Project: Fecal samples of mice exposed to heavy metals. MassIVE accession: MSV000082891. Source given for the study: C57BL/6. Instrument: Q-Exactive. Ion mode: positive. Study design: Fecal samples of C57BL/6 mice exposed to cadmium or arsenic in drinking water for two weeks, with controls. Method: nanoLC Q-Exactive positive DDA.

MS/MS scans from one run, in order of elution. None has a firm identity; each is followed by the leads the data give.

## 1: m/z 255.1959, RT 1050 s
mz = 81.072, abundance = 189
mz = 95.086, abundance = 281, ion = C7H11+ (C8H16O3 lost)
mz = 97.066, abundance = 105, ion = C6H9O+ (C9H18O2 lost)
mz = 107.086, abundance = 138, ion = C8H11+ (C7H16O3 lost)
mz = 109.102, abundance = 455, ion = C8H13+ (C7H14O3 lost)
mz = 121.102, abundance = 197, ion = C9H13+ (C6H14O3 lost)
mz = 123.081, abundance = 204, ion = C8H11O+ (C7H16O2 lost)
mz = 125.097, abundance = 110, ion = C8H13O+ (C7H14O2 lost)
mz = 135.117, abundance = 161, ion = C10H15+ (C5H12O3 lost)
mz = 137.097, abundance = 244, ion = C9H13O+ (C6H14O2 lost)
mz = 155.053, abundance = 482
mz = 157.033, abundance = 119
mz = 159.117, abundance = 109, ion = C12H15+ (C3H12O3 lost)
mz = 173.133, abundance = 126, ion = C13H17+ (C2H10O3 lost)
mz = 179.107, abundance = 999
mz = 189.128, abundance = 173, ion = C13H17O+ (C2H10O2 lost)
mz = 191.144, abundance = 211, ion = C13H19O+ (C2H8O2 lost)
mz = 201.165, abundance = 154, ion = C15H21+ (3 H2O lost)
mz = 219.139, abundance = 383
mz = 237.130, abundance = 108
mz = 237.149, abundance = 166
mz = 237.185, abundance = 233
Assignment: Likely formula C15H26O3 ([M+H]+, ion C15H27O3+). (p = 0.82)

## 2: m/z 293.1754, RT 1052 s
mz = 67.055, abundance = 103, ion = C5H7+
mz = 81.071, abundance = 194, ion = C6H9+
mz = 91.055, abundance = 156, ion = C7H7+
mz = 93.071, abundance = 130, ion = C7H9+
mz = 95.086, abundance = 157, ion = C7H11+ (C10H14O4 lost)
mz = 105.071, abundance = 125, ion = C8H9+ (C9H16O4 lost)
mz = 107.086, abundance = 214, ion = C8H11+ (C9H14O4 lost)
mz = 117.071, abundance = 113, ion = C9H9+ (C8H16O4 lost)
mz = 119.086, abundance = 208, ion = C9H11+ (C8H14O4 lost)
mz = 121.102, abundance = 164, ion = C9H13+ (C8H12O4 lost)
mz = 131.086, abundance = 164, ion = C10H11+ (C7H14O4 lost)
mz = 133.102, abundance = 252, ion = C10H13+ (C7H12O4 lost)
mz = 135.117, abundance = 107, ion = C10H15+ (C7H10O4 lost)
mz = 145.102, abundance = 154, ion = C11H13+ (C6H12O4 lost)
mz = 147.117, abundance = 280, ion = C11H15+ (C6H10O4 lost)
mz = 149.097, abundance = 186, ion = C10H13O+ (C7H12O3 lost)
mz = 159.117, abundance = 137, ion = C12H15+ (C5H10O4 lost)
mz = 163.112, abundance = 160, ion = C11H15O+ (C6H10O3 lost)
mz = 183.102, abundance = 123, ion = C10H15O3+ (C7H10O lost)
mz = 257.191, abundance = 134
mz = 275.202, abundance = 999
mz = 293.174, abundance = 120, ion = precursor
Assignment: The ion is C17H25O4+. (p = 0.99)

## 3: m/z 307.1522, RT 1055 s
mz = 81.071, abundance = 308, ion = C6H9+
mz = 83.086, abundance = 148, ion = C6H11+
mz = 93.071, abundance = 562, ion = C7H9+
mz = 95.050, abundance = 170, ion = C6H7O+
mz = 95.086, abundance = 386, ion = C7H11+
mz = 107.086, abundance = 207, ion = C8H11+
mz = 109.102, abundance = 308, ion = C8H13+ (C7H11NaO5 lost)
mz = 119.086, abundance = 219, ion = C9H11+ (C6H13NaO5 lost)
mz = 121.102, abundance = 198, ion = C9H13+ (C6H11NaO5 lost)
mz = 123.042, abundance = 307, ion = C5H8NaO2+ (C10H16O3 lost)
mz = 123.081, abundance = 176, ion = C8H11O+ (C7H13NaO4 lost)
mz = 123.118, abundance = 195, ion = C9H15+ (C6H9NaO5 lost)
mz = 133.102, abundance = 167, ion = C10H13+ (C5H11NaO5 lost)
mz = 135.117, abundance = 212, ion = C10H15+ (C5H9NaO5 lost)
mz = 147.117, abundance = 160, ion = C11H15+ (C4H9NaO5 lost)
mz = 151.076, abundance = 174, ion = C9H11O2+ (C6H13NaO3 lost)
mz = 193.084, abundance = 924, ion = C9H14NaO3+ (C6H10O2 lost)
mz = 207.100, abundance = 137, ion = C10H16NaO3+ (C5H8O2 lost)
mz = 243.176, abundance = 174
mz = 271.170, abundance = 277
mz = 289.181, abundance = 450
mz = 307.153, abundance = 999, ion = precursor
Assignment: Ion formula probably C15H24NaO5+. (p = 0.89)

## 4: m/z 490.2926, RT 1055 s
mz = 69.071, abundance = 39
mz = 70.066, abundance = 56, ion = C4H8N+
mz = 81.071, abundance = 12
mz = 86.075, abundance = 11
mz = 86.097, abundance = 999, ion = C5H12N+
mz = 91.055, abundance = 27
mz = 95.086, abundance = 15
mz = 107.086, abundance = 13
mz = 109.102, abundance = 14
mz = 116.071, abundance = 355, ion = C5H10NO2+
mz = 123.081, abundance = 12
mz = 133.102, abundance = 11
mz = 159.118, abundance = 13
mz = 161.133, abundance = 11
mz = 173.133, abundance = 13
mz = 187.149, abundance = 10
mz = 229.156, abundance = 50, ion = C11H21N2O3+
mz = 234.150, abundance = 582, ion = C14H20NO2+
mz = 262.145, abundance = 125, ion = C15H20NO3+
mz = 428.151, abundance = 11
mz = 444.147, abundance = 12
Assignment: Ion formula probably C26H40N3O6+. (p = 0.86)

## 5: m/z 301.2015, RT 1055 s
mz = 69.071, abundance = 577, ion = C5H9+
mz = 81.071, abundance = 457, ion = C6H9+
mz = 95.086, abundance = 877, ion = C7H11+
mz = 97.066, abundance = 689, ion = C6H9O+
mz = 99.045, abundance = 606, ion = C5H7O2+
mz = 101.060, abundance = 440, ion = C5H9O2+
mz = 107.086, abundance = 458, ion = C8H11+ (C8H18O5 lost)
mz = 109.102, abundance = 595, ion = C8H13+ (C8H16O5 lost)
mz = 111.118, abundance = 596, ion = C8H15+ (C8H14O5 lost)
mz = 121.102, abundance = 565, ion = C9H13+ (C7H16O5 lost)
mz = 127.076, abundance = 407, ion = C7H11O2+ (C9H18O3 lost)
mz = 143.107, abundance = 418, ion = C8H15O2+ (C8H14O3 lost)
mz = 151.149, abundance = 739, ion = C11H19+ (C5H10O5 lost)
mz = 167.107, abundance = 408, ion = C10H15O2+ (C6H14O3 lost)
mz = 171.102, abundance = 482, ion = C9H15O3+ (C7H14O2 lost)
mz = 187.149, abundance = 416, ion = C14H19+ (C2H10O5 lost)
mz = 191.180, abundance = 747, ion = C14H23+ (C2H6O5 lost)
mz = 193.123, abundance = 458
mz = 209.191, abundance = 999, ion = C14H25O+ (C2H4O4 lost)
mz = 219.175, abundance = 613, ion = C15H23O+ (CH6O4 lost)
mz = 237.186, abundance = 689, ion = C15H25O2+ (CH2O2 + H2O lost)
mz = 247.170, abundance = 795, ion = C16H23O2+ (3 H2O lost)
Assignment: Likely formula C16H28O5 ([M+H]+, ion C16H29O5+). (p = 0.75)

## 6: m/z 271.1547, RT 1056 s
mz = 57.071, abundance = 182, ion = C4H9+
mz = 69.071, abundance = 162, ion = C5H9+
mz = 81.071, abundance = 151, ion = C6H9+ (C8H14O5 lost)
mz = 83.086, abundance = 198, ion = C6H11+ (C8H12O5 lost)
mz = 95.086, abundance = 311, ion = C7H11+ (C7H12O5 lost)
mz = 97.065, abundance = 187, ion = C6H9O+ (C8H14O4 lost)
mz = 107.086, abundance = 195, ion = C8H11+ (C6H12O5 lost)
mz = 109.102, abundance = 848, ion = C8H13+ (C6H10O5 lost)
mz = 113.060, abundance = 212, ion = C6H9O2+ (C8H14O3 lost)
mz = 115.076, abundance = 289, ion = C6H11O2+ (C8H12O3 lost)
mz = 119.086, abundance = 212, ion = C9H11+ (C5H12O5 lost)
mz = 121.102, abundance = 190, ion = C9H13+ (C5H10O5 lost)
mz = 125.097, abundance = 192, ion = C8H13O+ (C6H10O4 lost)
mz = 149.133, abundance = 999, ion = C11H17+ (C3H6O5 lost)
mz = 153.091, abundance = 360, ion = C9H13O2+ (C5H10O3 lost)
mz = 169.086, abundance = 526, ion = C9H13O3+ (C5H10O2 lost)
mz = 189.164, abundance = 434
mz = 197.082, abundance = 563, ion = C10H13O4+ (C4H10O lost)
mz = 217.159, abundance = 332
mz = 225.149, abundance = 200, ion = C13H21O3+ (CH2O2 lost)
mz = 235.170, abundance = 257
mz = 253.181, abundance = 161
Assignment: Likely formula C14H22O5 ([M+H]+, ion C14H23O5+). (p = 0.79)

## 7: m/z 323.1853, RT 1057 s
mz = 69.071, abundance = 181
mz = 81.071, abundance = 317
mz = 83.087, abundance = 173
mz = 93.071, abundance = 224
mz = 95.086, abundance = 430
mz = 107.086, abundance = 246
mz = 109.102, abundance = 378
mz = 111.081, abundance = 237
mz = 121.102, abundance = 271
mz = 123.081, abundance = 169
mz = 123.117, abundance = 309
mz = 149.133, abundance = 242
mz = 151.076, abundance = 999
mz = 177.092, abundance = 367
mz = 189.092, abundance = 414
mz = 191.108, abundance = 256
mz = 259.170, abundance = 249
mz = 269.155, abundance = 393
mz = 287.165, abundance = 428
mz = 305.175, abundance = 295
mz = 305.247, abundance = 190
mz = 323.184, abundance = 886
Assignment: Losses from the precursor: H2O to 305.175, 2 H2O to 287.165, 3 H2O to 269.155, CH2O2 + H2O to 259.170. Formula candidates: C18H27O5+, score 0.89. Under C18H27O5+: main product ions: 287.165 C18H23O3+, 269.155 C18H21O2+, 259.170 C17H23O2+, 191.108 C12H15O2+, 189.092 C12H13O2+, 177.092 C11H13O2+, 151.076 C9H11O2+, 149.133 C11H17+, 123.117 C9H15+, 123.081 C8H11O+, 121.102 C9H13+, 111.081 C7H11O+, 109.102 C8H13+, 107.086 C8H11+, 95.086 C7H11+, 93.071 C7H9+, 83.087 C6H11+, 81.071 C6H9+, 69.071 C5H9+.

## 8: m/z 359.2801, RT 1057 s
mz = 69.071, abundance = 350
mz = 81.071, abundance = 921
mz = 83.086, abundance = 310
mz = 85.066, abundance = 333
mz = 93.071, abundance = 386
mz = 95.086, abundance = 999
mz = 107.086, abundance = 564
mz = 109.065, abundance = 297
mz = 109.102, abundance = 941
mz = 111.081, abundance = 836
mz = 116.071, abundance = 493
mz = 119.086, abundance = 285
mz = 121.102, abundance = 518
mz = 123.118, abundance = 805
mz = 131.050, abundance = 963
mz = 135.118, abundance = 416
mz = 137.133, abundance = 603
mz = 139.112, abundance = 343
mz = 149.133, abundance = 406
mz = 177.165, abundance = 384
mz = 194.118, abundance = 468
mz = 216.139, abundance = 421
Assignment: Low-mass fragments fit 149.133 C11H17+, 139.112 C9H15O+, 137.133 C10H17+, 135.118 C10H15+, 123.118 C9H15+, 121.102 C9H13+, 119.086 C9H11+, 116.071 C5H10NO2+, 111.081 C7H11O+, 109.102 C8H13+, 109.065 C7H9O+, 107.086 C8H11+, 95.086 C7H11+, 93.071 C7H9+, 85.066 C5H9O+, 83.086 C6H11+, 81.071 C6H9+, 69.071 C5H9+.

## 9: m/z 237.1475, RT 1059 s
mz = 81.071, abundance = 358, ion = C6H9+ (C6H13NaO3 lost)
mz = 93.071, abundance = 232, ion = C7H9+ (C5H13NaO3 lost)
mz = 95.086, abundance = 321, ion = C7H11+ (C5H11NaO3 lost)
mz = 107.086, abundance = 261, ion = C8H11+ (C4H11NaO3 lost)
mz = 109.066, abundance = 220, ion = C7H9O+ (C5H13NaO2 lost)
mz = 109.102, abundance = 266, ion = C8H13+ (C4H9NaO3 lost)
mz = 119.086, abundance = 260, ion = C9H11+ (C3H11NaO3 lost)
mz = 121.066, abundance = 180, ion = C8H9O+ (C4H13NaO2 lost)
mz = 121.102, abundance = 242, ion = C9H13+ (C3H9NaO3 lost)
mz = 123.081, abundance = 244, ion = C8H11O+ (C4H11NaO2 lost)
mz = 131.086, abundance = 181, ion = C10H11+ (C2H11NaO3 lost)
mz = 135.081, abundance = 246, ion = C9H11O+ (C3H11NaO2 lost)
mz = 137.097, abundance = 211, ion = C9H13O+ (C3H9NaO2 lost)
mz = 159.117, abundance = 399, ion = C12H15+ (H7NaO3 lost)
mz = 173.133, abundance = 299
mz = 175.113, abundance = 184
mz = 177.128, abundance = 600, ion = C12H17O+ (H5NaO2 lost)
mz = 179.107, abundance = 273
mz = 191.144, abundance = 243
mz = 201.129, abundance = 338
mz = 219.139, abundance = 510
mz = 237.148, abundance = 999, ion = precursor
Assignment: Ion formula probably C12H22NaO3+. This ion alone may not settle the call. (p = 0.78)

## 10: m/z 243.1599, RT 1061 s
mz = 57.071, abundance = 290, ion = C4H9+ (C9H14O4 lost)
mz = 71.087, abundance = 324, ion = C5H11+ (C8H12O4 lost)
mz = 81.071, abundance = 322, ion = C6H9+ (C7H14O4 lost)
mz = 83.086, abundance = 235, ion = C6H11+ (C7H12O4 lost)
mz = 95.086, abundance = 457, ion = C7H11+ (C6H12O4 lost)
mz = 97.066, abundance = 258, ion = C6H9O+ (C7H14O3 lost)
mz = 107.086, abundance = 231, ion = C8H11+ (C5H12O4 lost)
mz = 109.102, abundance = 293, ion = C8H13+ (C5H10O4 lost)
mz = 119.086, abundance = 405, ion = C9H11+ (C4H12O4 lost)
mz = 121.102, abundance = 369, ion = C9H13+ (C4H10O4 lost)
mz = 123.081, abundance = 409, ion = C8H11O+ (C5H12O3 lost)
mz = 123.117, abundance = 298, ion = C9H15+ (C4H8O4 lost)
mz = 133.102, abundance = 314, ion = C10H13+ (C3H10O4 lost)
mz = 147.117, abundance = 222, ion = C11H15+ (C2H8O4 lost)
mz = 149.133, abundance = 241, ion = C11H17+ (C2H6O4 lost)
mz = 161.133, abundance = 999, ion = C12H17+ (CH6O4 lost)
mz = 165.092, abundance = 209, ion = C10H13O2+ (C3H10O2 lost)
mz = 171.118, abundance = 408, ion = C13H15+ (H8O4 lost)
mz = 179.107, abundance = 289, ion = C11H15O2+ (C2H8O2 lost)
mz = 179.144, abundance = 452, ion = C12H19O+ (CH2O2 + H2O lost)
mz = 189.128, abundance = 673, ion = C13H17O+ (3 H2O lost)
mz = 207.139, abundance = 704, ion = C13H19O2+ (2 H2O lost)
Assignment: Likely formula C13H22O4 ([M+H]+, ion C13H23O4+). Class: Fatty Acyls. (p = 0.93)

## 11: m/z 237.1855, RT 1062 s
mz = 81.071, abundance = 338, ion = C6H9+ (C9H16O2 lost)
mz = 93.071, abundance = 361, ion = C7H9+ (C8H16O2 lost)
mz = 95.086, abundance = 581, ion = C7H11+ (C8H14O2 lost)
mz = 107.086, abundance = 332, ion = C8H11+ (C7H14O2 lost)
mz = 109.102, abundance = 418, ion = C8H13+ (C7H12O2 lost)
mz = 119.086, abundance = 610, ion = C9H11+ (C6H14O2 lost)
mz = 121.065, abundance = 506, ion = C8H9O+ (C7H16O lost)
mz = 123.081, abundance = 397, ion = C8H11O+ (C7H14O lost)
mz = 131.086, abundance = 332
mz = 135.081, abundance = 722, ion = C9H11O+ (C6H14O lost)
mz = 145.102, abundance = 556
mz = 159.118, abundance = 543, ion = C12H15+ (C3H10O2 lost)
mz = 173.133, abundance = 508, ion = C13H17+ (C2H8O2 lost)
mz = 177.128, abundance = 622, ion = C12H17O+ (C3H8O lost)
mz = 179.107, abundance = 370, ion = C11H15O2+ (C4H10 lost)
mz = 183.118, abundance = 345
mz = 191.144, abundance = 313, ion = C13H19O+ (C2H6O lost)
mz = 201.128, abundance = 712
mz = 201.165, abundance = 661, ion = C15H21+ (2 H2O lost)
mz = 219.139, abundance = 999
mz = 219.174, abundance = 477
mz = 237.185, abundance = 431, ion = precursor
Assignment: Likely formula C15H24O2 ([M+H]+, ion C15H25O2+). (p = 0.75)

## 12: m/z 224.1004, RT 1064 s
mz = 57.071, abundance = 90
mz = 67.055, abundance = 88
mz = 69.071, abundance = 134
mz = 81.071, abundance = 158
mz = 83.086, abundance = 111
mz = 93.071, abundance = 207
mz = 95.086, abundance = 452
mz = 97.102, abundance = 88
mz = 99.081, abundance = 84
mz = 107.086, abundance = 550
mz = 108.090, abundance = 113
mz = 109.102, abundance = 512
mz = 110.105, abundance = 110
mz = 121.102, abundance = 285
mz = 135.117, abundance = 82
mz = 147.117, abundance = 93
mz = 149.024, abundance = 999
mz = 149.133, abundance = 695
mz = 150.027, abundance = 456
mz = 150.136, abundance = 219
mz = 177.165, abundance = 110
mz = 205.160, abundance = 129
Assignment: Likely formula C12H14O4 ([M+H]+, ion C12H15O4+). What was isolated is the M+1 isotope of that ion. (p = 0.92)

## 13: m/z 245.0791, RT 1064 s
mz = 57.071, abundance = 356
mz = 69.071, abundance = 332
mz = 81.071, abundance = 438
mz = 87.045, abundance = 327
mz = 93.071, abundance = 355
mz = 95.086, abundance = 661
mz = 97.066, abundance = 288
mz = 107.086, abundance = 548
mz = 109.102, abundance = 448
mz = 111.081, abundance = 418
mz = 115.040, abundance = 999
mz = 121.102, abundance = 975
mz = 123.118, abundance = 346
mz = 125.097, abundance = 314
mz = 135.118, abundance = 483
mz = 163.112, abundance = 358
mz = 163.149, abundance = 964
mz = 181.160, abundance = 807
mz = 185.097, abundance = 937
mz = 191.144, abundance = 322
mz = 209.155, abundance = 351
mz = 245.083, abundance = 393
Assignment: Low-mass fragments fit 125.097 C8H13O+, 121.102 C9H13+, 115.040 C5H7O3+, 111.081 C7H11O+, 109.102 C8H13+, 107.086 C8H11+, 97.066 C6H9O+, 95.086 C7H11+, 93.071 C7H9+, 87.045 C4H7O2+, 81.071 C6H9+, 69.071 C5H9+.

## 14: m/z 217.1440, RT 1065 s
mz = 55.055, abundance = 96, ion = C4H7+ (C7H14O4 lost)
mz = 67.055, abundance = 64, ion = C5H7+ (C6H14O4 lost)
mz = 69.071, abundance = 119, ion = C5H9+ (C6H12O4 lost)
mz = 83.086, abundance = 174, ion = C6H11+ (C5H10O4 lost)
mz = 89.060, abundance = 92, ion = C4H9O2+ (C7H12O2 lost)
mz = 93.071, abundance = 94, ion = C7H9+ (C4H12O4 lost)
mz = 97.102, abundance = 592, ion = C7H13+ (C4H8O4 lost)
mz = 107.086, abundance = 296, ion = C8H11+ (C3H10O4 lost)
mz = 111.045, abundance = 263, ion = C6H7O2+ (C5H14O2 lost)
mz = 111.117, abundance = 121, ion = C8H15+ (C3H6O4 lost)
mz = 125.097, abundance = 999, ion = C8H13O+ (C3H8O3 lost)
mz = 129.055, abundance = 59, ion = C6H9O3+ (C5H12O lost)
mz = 135.081, abundance = 259, ion = C9H11O+ (C2H10O3 lost)
mz = 153.092, abundance = 290, ion = C9H13O2+ (C2H8O2 lost)
mz = 155.071, abundance = 370, ion = C8H11O3+ (C3H10O lost)
mz = 171.102, abundance = 75, ion = C9H15O3+ (C2H6O lost)
mz = 171.138, abundance = 121, ion = C10H19O2+ (CH2O2 lost)
mz = 173.081, abundance = 500, ion = C8H13O4+ (C3H8 lost)
mz = 189.113, abundance = 52, ion = C9H17O4+ (C2H4 lost)
mz = 199.097, abundance = 60
mz = 199.134, abundance = 53, ion = C11H19O3+ (H2O lost)
mz = 217.144, abundance = 299, ion = precursor
Assignment: Tentatively 10-Methoxy-10-oxodecanoic acid, COC(=O)CCCCCCCCC(=O)O or a related isomer (C11H20O4, [M+H]+). (p = 0.51)

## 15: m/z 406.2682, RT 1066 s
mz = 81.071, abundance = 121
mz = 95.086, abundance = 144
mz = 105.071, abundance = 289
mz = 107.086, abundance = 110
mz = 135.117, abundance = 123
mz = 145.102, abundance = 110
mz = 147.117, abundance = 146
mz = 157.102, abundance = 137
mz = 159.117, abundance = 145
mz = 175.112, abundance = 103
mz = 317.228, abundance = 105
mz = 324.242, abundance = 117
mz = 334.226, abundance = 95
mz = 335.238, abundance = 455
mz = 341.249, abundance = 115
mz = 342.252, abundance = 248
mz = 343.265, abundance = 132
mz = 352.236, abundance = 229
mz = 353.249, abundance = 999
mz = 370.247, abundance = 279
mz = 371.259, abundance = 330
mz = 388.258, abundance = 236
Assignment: Ion formula probably C24H37O5+. What was isolated is the M+1 isotope of that ion.

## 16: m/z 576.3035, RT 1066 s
mz = 60.045, abundance = 252, ion = C2H6NO+
mz = 68.050, abundance = 12
mz = 80.050, abundance = 15
mz = 81.034, abundance = 15
mz = 84.045, abundance = 160, ion = C4H6NO+
mz = 96.045, abundance = 121, ion = C5H6NO+
mz = 97.029, abundance = 78, ion = C5H5O2+
mz = 98.061, abundance = 139, ion = C5H8NO+
mz = 99.045, abundance = 13
mz = 108.045, abundance = 54, ion = C6H6NO+
mz = 109.029, abundance = 37
mz = 116.071, abundance = 12
mz = 126.056, abundance = 999, ion = C6H8NO2+
mz = 127.040, abundance = 81, ion = C6H7O3+
mz = 138.055, abundance = 848, ion = C7H8NO2+
mz = 140.071, abundance = 11
mz = 144.066, abundance = 990, ion = C6H10NO3+
mz = 150.056, abundance = 16
mz = 168.066, abundance = 291, ion = C8H10NO3+
mz = 186.077, abundance = 940, ion = C8H12NO4+
mz = 204.088, abundance = 460, ion = C8H14NO5+
Assignment: Ion formula probably C27H46NO12+. (p = 0.75)

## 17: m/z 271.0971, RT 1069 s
mz = 69.071, abundance = 57, ion = C5H9+
mz = 81.071, abundance = 48, ion = C6H9+ (C10H6O4 lost)
mz = 83.086, abundance = 59
mz = 95.086, abundance = 78
mz = 107.050, abundance = 52, ion = C7H7O+ (C9H8O3 lost)
mz = 107.086, abundance = 50, ion = C8H11+ (C8H4O4 lost)
mz = 109.066, abundance = 144, ion = C7H9O+ (C9H6O3 lost)
mz = 109.102, abundance = 104
mz = 119.086, abundance = 58, ion = C9H11+ (C7H4O4 lost)
mz = 121.065, abundance = 174, ion = C8H9O+ (C8H6O3 lost)
mz = 121.102, abundance = 82
mz = 123.081, abundance = 109, ion = C8H11O+ (C8H4O3 lost)
mz = 135.045, abundance = 187, ion = C8H7O2+ (C8H8O2 lost)
mz = 135.117, abundance = 44
mz = 137.024, abundance = 72, ion = C7H5O3+ (C9H10O lost)
mz = 137.060, abundance = 999, ion = C8H9O2+ (C8H6O2 lost)
mz = 137.096, abundance = 57
mz = 149.133, abundance = 63
mz = 163.040, abundance = 981, ion = C9H7O3+ (C7H8O lost)
mz = 189.165, abundance = 76
mz = 193.159, abundance = 60
mz = 271.097, abundance = 311, ion = precursor
Assignment: Tentatively sativanone, COc1ccc(C2COc3cc(O)ccc3C2=O)cc1 or a related isomer (C16H14O4, [M+H]+). (p = 0.51).
Possible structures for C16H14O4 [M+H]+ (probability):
  sativanone, COc1ccc(C2COc3cc(O)ccc3C2=O)cc1: 0.22
  something else: 0.78

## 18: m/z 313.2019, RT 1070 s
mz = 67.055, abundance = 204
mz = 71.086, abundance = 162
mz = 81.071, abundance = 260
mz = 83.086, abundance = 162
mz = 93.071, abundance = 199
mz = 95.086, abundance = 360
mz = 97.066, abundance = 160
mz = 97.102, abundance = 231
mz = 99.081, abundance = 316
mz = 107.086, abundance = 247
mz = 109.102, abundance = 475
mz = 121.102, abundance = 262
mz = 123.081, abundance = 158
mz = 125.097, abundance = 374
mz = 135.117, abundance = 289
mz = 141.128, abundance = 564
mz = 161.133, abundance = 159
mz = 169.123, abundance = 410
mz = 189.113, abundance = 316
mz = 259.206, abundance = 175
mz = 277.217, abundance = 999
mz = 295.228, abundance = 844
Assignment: Low-mass fragments fit 161.133 C12H17+, 141.128 C9H17O+, 135.117 C10H15+, 125.097 C8H13O+, 123.081 C8H11O+, 121.102 C9H13+, 109.102 C8H13+, 107.086 C8H11+, 99.081 C6H11O+, 97.102 C7H13+, 97.066 C6H9O+, 95.086 C7H11+, 93.071 C7H9+, 83.086 C6H11+, 81.071 C6H9+, 71.086 C5H11+, 67.055 C5H7+.

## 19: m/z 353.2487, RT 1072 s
mz = 81.071, abundance = 732, ion = C6H9+
mz = 95.086, abundance = 711, ion = C7H11+
mz = 107.086, abundance = 461, ion = C8H11+
mz = 109.065, abundance = 441, ion = C7H9O+
mz = 109.102, abundance = 615, ion = C8H13+
mz = 121.102, abundance = 480, ion = C9H13+
mz = 123.081, abundance = 515, ion = C8H11O+
mz = 123.117, abundance = 443, ion = C9H15+
mz = 127.076, abundance = 546, ion = C7H11O2+
mz = 133.102, abundance = 421, ion = C10H13+
mz = 137.097, abundance = 361, ion = C9H13O+
mz = 144.045, abundance = 532
mz = 151.112, abundance = 598, ion = C10H15O+
mz = 157.102, abundance = 999, ion = C12H13+ (C12H20O2 lost)
mz = 159.117, abundance = 441, ion = C12H15+ (C12H18O2 lost)
mz = 167.071, abundance = 511
mz = 179.107, abundance = 391, ion = C11H15O2+ (C13H18 lost)
mz = 211.149, abundance = 686, ion = C16H19+ (C8H14O2 lost)
mz = 253.160, abundance = 605, ion = C18H21O+ (C6H12O lost)
mz = 271.170, abundance = 743, ion = C18H23O2+ (C6H10 lost)
mz = 289.218, abundance = 486, ion = C19H29O2+ (C5H4 lost)
mz = 335.234, abundance = 792
Assignment: Ion formula probably C24H33O2+. (p = 0.84)

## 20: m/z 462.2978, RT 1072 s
mz = 84.045, abundance = 64, ion = C4H6NO+
mz = 86.097, abundance = 717, ion = C5H12N+
mz = 100.113, abundance = 51, ion = C6H14N+
mz = 120.081, abundance = 29
mz = 124.112, abundance = 30
mz = 126.128, abundance = 108, ion = C8H16N+
mz = 140.108, abundance = 88, ion = C8H14NO+
mz = 140.144, abundance = 53, ion = C9H18N+
mz = 152.107, abundance = 35
mz = 156.139, abundance = 362, ion = C9H18NO+
mz = 166.087, abundance = 42, ion = C9H12NO2+
mz = 168.175, abundance = 226, ion = C11H22N+
mz = 169.134, abundance = 386, ion = C9H17N2O+
mz = 183.150, abundance = 121, ion = C10H19N2O+
mz = 206.082, abundance = 40
mz = 223.065, abundance = 46
mz = 225.197, abundance = 377, ion = C13H25N2O+
mz = 253.192, abundance = 56, ion = C14H25N2O2+
mz = 269.223, abundance = 999, ion = C15H29N2O2+ (C10H11NO3 lost)
mz = 279.172, abundance = 135, ion = C15H23N2O3+ (C10H17NO2 lost)
mz = 299.063, abundance = 58
mz = 361.250, abundance = 31
Assignment: Likely formula C25H39N3O5 ([M+H]+, ion C25H40N3O5+). (p = 0.76)

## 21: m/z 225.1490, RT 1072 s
mz = 57.035, abundance = 278, ion = C3H5O+ (C10H16O2 lost)
mz = 81.071, abundance = 313, ion = C6H9+ (C7H12O3 lost)
mz = 93.071, abundance = 248, ion = C7H9+ (C6H12O3 lost)
mz = 95.086, abundance = 393, ion = C7H11+ (C6H10O3 lost)
mz = 107.086, abundance = 991, ion = C8H11+ (C5H10O3 lost)
mz = 109.102, abundance = 340, ion = C8H13+ (C5H8O3 lost)
mz = 113.060, abundance = 247, ion = C6H9O2+ (C7H12O lost)
mz = 119.086, abundance = 323, ion = C9H11+ (C4H10O3 lost)
mz = 121.102, abundance = 241, ion = C9H13+ (C4H8O3 lost)
mz = 123.117, abundance = 249, ion = C9H15+ (C4H6O3 lost)
mz = 133.102, abundance = 606, ion = C10H13+ (C3H8O3 lost)
mz = 135.081, abundance = 552, ion = C9H11O+ (C4H10O2 lost)
mz = 151.029, abundance = 231
mz = 151.112, abundance = 428, ion = C10H15O+ (C3H6O2 lost)
mz = 161.133, abundance = 999, ion = C12H17+ (CH2O2 + H2O lost)
mz = 165.092, abundance = 268, ion = C10H13O2+ (C3H8O lost)
mz = 179.144, abundance = 394, ion = C12H19O+ (CH2O2 lost)
mz = 189.128, abundance = 456, ion = C13H17O+ (2 H2O lost)
mz = 207.066, abundance = 262
mz = 207.139, abundance = 561, ion = C13H19O2+ (H2O lost)
mz = 209.029, abundance = 814
mz = 211.009, abundance = 424
Assignment: Likely formula C13H20O3 ([M+H]+, ion C13H21O3+). (p = 0.76)

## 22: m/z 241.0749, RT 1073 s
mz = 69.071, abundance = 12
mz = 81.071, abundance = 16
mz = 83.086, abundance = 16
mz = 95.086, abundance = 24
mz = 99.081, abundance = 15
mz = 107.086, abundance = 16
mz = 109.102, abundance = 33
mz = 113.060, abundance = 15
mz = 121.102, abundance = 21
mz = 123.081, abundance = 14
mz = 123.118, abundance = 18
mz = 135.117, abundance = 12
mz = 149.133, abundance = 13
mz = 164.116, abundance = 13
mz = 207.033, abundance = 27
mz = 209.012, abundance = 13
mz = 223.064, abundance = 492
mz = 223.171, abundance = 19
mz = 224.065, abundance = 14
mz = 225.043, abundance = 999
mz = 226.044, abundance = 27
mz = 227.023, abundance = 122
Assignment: Reads as siloxane background ion. (p = 0.95)
